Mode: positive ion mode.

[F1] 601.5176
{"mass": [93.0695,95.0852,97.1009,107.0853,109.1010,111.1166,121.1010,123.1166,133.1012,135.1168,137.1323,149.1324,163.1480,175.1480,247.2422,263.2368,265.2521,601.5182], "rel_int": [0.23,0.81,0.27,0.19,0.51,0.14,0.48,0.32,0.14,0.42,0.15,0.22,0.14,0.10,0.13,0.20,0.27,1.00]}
Ion C39H69O4+, likely [M+H-H2O]+ of C39H70O5; structure open. RT = 54.4 min.
Annotated peaks: 93.0695 C7H9+; 95.0852 C7H11+; 97.1009 C7H13+; 107.0853 C8H11+; 109.1010 C8H13+; 111.1166 C8H15+; 121.1010 C9H13+; 123.1166 C9H15+; 133.1012 C10H13+; 135.1168 C10H15+; 137.1323 C10H17+; 149.1324 C11H17+; 163.1480 C12H19+; 175.1480 C13H19+; 247.2422 C18H31+; 263.2368 C18H31O+; 265.2521 C18H33O+; 601.5182 C39H69O4+ (precursor)

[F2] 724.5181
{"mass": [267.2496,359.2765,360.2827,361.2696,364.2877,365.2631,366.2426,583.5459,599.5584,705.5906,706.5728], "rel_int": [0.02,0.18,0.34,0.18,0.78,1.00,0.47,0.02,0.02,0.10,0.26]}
Ion formula probably C41H73NO7P+. What was isolated is the M+2 isotope of that ion. RT = 53.3 min

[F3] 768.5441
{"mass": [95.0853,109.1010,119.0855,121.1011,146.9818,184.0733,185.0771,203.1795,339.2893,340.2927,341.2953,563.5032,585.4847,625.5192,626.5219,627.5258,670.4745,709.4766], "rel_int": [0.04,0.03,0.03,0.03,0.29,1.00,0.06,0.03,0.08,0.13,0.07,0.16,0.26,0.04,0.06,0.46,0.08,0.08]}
Ion formula probably C43H77NO8P+. What was isolated is the M+2 isotope of that ion. RT = 53.9 min

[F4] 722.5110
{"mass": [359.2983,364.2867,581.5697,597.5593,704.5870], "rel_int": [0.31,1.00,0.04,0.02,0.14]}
Ion formula probably C41H73NO7P+. This scan alone may not settle the call. RT = 53.2 min

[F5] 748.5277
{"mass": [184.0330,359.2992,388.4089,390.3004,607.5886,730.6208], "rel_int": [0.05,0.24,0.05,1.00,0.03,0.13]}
Ion formula probably C43H75NO7P+. This scan alone may not settle the call. RT = 53.6 min.
Annotated peaks: 390.3004 C24H40NO3+

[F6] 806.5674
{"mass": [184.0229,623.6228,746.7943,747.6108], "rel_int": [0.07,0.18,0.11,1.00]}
Ion formula probably C46H81NO8P+. Much of the strong signal is not assigned to this ion. RT = 53.8 min

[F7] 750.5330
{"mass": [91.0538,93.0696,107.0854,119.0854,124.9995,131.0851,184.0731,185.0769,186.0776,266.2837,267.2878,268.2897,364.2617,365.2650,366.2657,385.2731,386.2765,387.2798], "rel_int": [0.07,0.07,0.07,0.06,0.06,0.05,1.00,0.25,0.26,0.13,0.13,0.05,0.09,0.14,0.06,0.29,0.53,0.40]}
Low-mass fragments fit 131.0851 C10H11+, 119.0854 C9H11+, 107.0854 C8H11+, 93.0696 C7H9+, 91.0538 C7H7+. RT = 54.6 min

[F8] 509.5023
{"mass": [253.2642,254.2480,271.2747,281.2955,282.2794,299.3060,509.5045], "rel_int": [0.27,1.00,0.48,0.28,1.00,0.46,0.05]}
[M+H]+ of C32H64N2O2; probably N-[2-(tetradecanoylamino)ethyl]hexadecanamide, CCCCCCCCCCCCCCCC(=O)NCCNC(=O)CCCCCCCCCCCCC or a near isomer. Likely class: Fatty Acyls. RT = 54.2 min.
Annotated peaks: 253.2642 C16H33N2+; 254.2480 C16H32NO+; 271.2747 C16H35N2O+; 281.2955 C18H37N2+; 282.2794 C18H36NO+; 299.3060 C18H39N2O+; 509.5045 C32H65N2O2+ (precursor)
Chance of each structure for C32H64N2O2 [M+H]+: N-[2-(tetradecanoylamino)ethyl]hexadecanamide, CCCCCCCCCCCCCCCC(=O)NCCNC(=O)CCCCCCCCCCCCC (0.79); none of these (0.21)

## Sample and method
Source: Homo sapiens
Mass spectrometer: LTQ Orbitrap Velos
Study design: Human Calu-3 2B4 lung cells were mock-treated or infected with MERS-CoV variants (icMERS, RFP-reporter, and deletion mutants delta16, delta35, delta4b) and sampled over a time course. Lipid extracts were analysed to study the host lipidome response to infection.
This injection: time: 7 hours; method: lipidomics, positive mode; treatment: MERS-CoV expressing RFP infection; material: Calu-3 2B4 cells
Title: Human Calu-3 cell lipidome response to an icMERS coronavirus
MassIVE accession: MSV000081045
